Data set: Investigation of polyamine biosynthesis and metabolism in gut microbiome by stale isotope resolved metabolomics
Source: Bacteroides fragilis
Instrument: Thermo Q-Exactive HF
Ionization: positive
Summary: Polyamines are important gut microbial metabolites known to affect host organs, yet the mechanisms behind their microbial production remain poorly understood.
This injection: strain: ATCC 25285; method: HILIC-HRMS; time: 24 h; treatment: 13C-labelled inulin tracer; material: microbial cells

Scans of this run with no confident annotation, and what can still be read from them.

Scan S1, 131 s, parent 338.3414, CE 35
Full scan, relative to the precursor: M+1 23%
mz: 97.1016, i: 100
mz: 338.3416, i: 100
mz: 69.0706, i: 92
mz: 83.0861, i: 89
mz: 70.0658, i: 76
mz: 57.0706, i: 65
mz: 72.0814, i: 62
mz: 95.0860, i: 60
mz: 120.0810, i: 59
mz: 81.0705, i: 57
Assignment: Probably FA 22:1 amide, C22H43NO, as [M+H]+. (p = 0.83).
Assigned peaks: 57.0706 C4H9+; 69.0706 C5H9+; 70.0658 C4H8N+; 72.0814 C4H10N+; 81.0705 C6H9+; 83.0861 C6H11+; 95.0860 C7H11+; 97.1016 C7H13+; 338.3416 precursor

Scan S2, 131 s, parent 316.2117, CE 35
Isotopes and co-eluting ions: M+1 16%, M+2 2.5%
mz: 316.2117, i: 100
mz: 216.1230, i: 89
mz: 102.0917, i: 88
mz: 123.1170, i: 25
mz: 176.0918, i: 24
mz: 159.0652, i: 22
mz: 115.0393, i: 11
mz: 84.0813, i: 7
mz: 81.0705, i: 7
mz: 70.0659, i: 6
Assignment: Tentatively COC(=O)CCC(=O)OCCN1C(C)(C)CC(O)CC1(C)C (C16H29NO5, [M+H]+). Likely class: Fatty Acyls. (p = 0.61).
Assigned peaks: 70.0659 C4H8N+; 81.0705 C6H9+; 84.0813 C5H10N+; 102.0917 C5H12NO+; 115.0393 C5H7O3+; 123.1170 C9H15+; 159.0652 C7H11O4+; 176.0918 C7H14NO4+; 216.1230 C10H18NO4+; 316.2117 precursor
Structure candidates for C16H29NO5 [M+H]+, most likely first: COC(=O)CCC(=O)OCCN1C(C)(C)CC(O)CC1(C)C (61%); C=C(CC(=O)OC)OOCCN1C(C)(C)CC(O)CC1(C)C (7%); COC(=O)CCC(=O)OCCN1C(C)(C)CCC(O)C1(C)C (5%); not listed (27%)

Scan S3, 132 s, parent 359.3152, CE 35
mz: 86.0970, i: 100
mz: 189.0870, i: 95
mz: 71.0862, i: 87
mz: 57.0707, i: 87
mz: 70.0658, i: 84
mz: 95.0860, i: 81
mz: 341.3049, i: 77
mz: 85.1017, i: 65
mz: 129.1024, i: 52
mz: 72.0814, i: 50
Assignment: Mass differences fit H2O to 341.3049. Low-mass fragments fit 129.1024 C6H13N2O+, 95.0860 C7H11+, 86.0970 C5H12N+, 85.1017 C6H13+, 72.0814 C4H10N+, 71.0862 C5H11+, 70.0658 C4H8N+. Commonly read as 86.0970 (leucine or isoleucine immonium), 70.0658 (proline immonium), though other structures fit. No formula scored well. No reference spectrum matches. The spectrum may be mixed.

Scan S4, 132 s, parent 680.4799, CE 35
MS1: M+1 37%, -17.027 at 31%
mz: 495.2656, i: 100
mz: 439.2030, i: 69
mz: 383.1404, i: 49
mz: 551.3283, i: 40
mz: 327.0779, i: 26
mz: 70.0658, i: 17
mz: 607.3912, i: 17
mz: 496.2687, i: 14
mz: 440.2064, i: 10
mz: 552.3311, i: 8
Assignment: [M+NH4]+ of C42H63O4P, probably Tris(2,4-di-tert-butylphenyl)phosphate, CC(C)(C)c1ccc(OP(=O)(Oc2ccc(C(C)(C)C)cc2C(C)(C)C)Oc2ccc(C(C)(C)C)cc2C(C)(C)C)c(C(C)(C)C)c1. Likely class: Organic phosphoric acids and derivatives. (p = 0.83).
Assigned peaks: 327.0779 C18H16O4P+; 383.1404 C22H24O4P+; 439.2030 C26H32O4P+; 495.2656 C30H40O4P+; 551.3283 C34H48O4P+; 607.3912 C38H56O4P+
Structure candidates for C42H63O4P [M+NH4]+, most likely first: Tris(2,4-di-tert-butylphenyl)phosphate, CC(C)(C)c1ccc(OP(=O)(Oc2ccc(C(C)(C)C)cc2C(C)(C)C)Oc2ccc(C(C)(C)C)cc2C(C)(C)C)c(C(C)(C)C)c1 (83%); not listed (17%)

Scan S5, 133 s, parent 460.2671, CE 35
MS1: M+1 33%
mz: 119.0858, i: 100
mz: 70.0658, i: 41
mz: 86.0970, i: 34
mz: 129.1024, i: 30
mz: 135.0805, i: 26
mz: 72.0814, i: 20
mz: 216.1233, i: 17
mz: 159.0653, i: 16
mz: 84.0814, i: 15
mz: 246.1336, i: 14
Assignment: Low-mass fragments fit 135.0805 C9H11O+, 129.1024 C6H13N2O+, 119.0858 C9H11+, 86.0970 C5H12N+, 84.0814 C5H10N+, 72.0814 C4H10N+, 70.0658 C4H8N+. Commonly read as 86.0970 (leucine or isoleucine immonium), 84.0814 (lysine or pipecolate immonium), 70.0658 (proline immonium), though other structures fit. No formula scored well. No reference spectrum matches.

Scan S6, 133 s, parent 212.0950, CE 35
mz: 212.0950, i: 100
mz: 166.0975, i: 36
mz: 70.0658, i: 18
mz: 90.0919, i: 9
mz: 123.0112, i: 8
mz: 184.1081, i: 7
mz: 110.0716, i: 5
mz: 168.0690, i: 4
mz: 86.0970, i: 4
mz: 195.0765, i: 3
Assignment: Low-mass fragments fit 110.0716 C5H8N3+, 90.0919 C4H12NO+, 86.0970 C5H12N+, 70.0658 C4H8N+. Commonly read as 110.0716 (histidine immonium), 70.0658 (proline immonium), though other structures fit. No formula scored well. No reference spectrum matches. The spectrum may be mixed.

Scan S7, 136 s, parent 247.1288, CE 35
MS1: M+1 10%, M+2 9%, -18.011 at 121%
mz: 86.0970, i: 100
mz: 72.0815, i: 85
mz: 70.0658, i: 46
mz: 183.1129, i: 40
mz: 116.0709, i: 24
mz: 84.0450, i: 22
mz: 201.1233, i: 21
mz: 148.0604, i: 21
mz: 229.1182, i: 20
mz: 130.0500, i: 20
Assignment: Tentatively H-glu-val-oh, CC(C)C(NC(=O)C(N)CCC(=O)O)C(=O)O or a related isomer (C10H18N2O5, [M+H]+). Likely class: Carboxylic acids and derivatives. (p = 0.52).
Assigned peaks: 70.0658 C4H8N+; 72.0815 C4H10N+; 84.0450 C4H6NO+; 86.0970 C5H12N+; 116.0709 C5H10NO2+; 130.0500 C5H8NO3+; 148.0604 C5H10NO4+; 183.1129 C9H15N2O2+; 201.1233 C9H17N2O3+; 229.1182 C10H17N2O4+
Structure candidates for C10H18N2O5 [M+H]+, most likely first: H-glu-val-oh, CC(C)C(NC(=O)C(N)CCC(=O)O)C(=O)O (42%); gamma-glutamylvaline, CC(C)C(NC(=O)CCC(N)C(=O)O)C(=O)O (11%); not listed (47%)

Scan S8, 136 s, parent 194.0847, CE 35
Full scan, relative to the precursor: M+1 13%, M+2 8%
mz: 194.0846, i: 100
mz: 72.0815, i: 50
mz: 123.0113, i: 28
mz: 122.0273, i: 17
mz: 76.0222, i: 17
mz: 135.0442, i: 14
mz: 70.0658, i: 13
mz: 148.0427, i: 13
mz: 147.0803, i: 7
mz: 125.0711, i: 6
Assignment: Tentative composition C7H16NO3S+. This scan alone may not settle the call. (p = 0.76).
Assigned peaks: 70.0658 C4H8N+; 72.0815 C4H10N+; 76.0222 C2H6NS+; 122.0273 C3H8NO2S+; 123.0113 C3H7O3S+; 148.0427 C5H10NO2S+; 194.0846 precursor
Structure candidates, most likely first: 3-[2-hydroxypropyl(methyl)amino]propane-1-sulfonic acid, CC(O)CN(C)CCCS(=O)(=O)O as [M+H-H2O]+ (11%); C=C[N+](C)(C)CCCS(=O)(=O)O as [M]+ (in silico) (9%); C[N+](C)(CCO)CCCS(=O)(=O)[O-] as [M+H-H2O]+ (3%); not listed (77%)
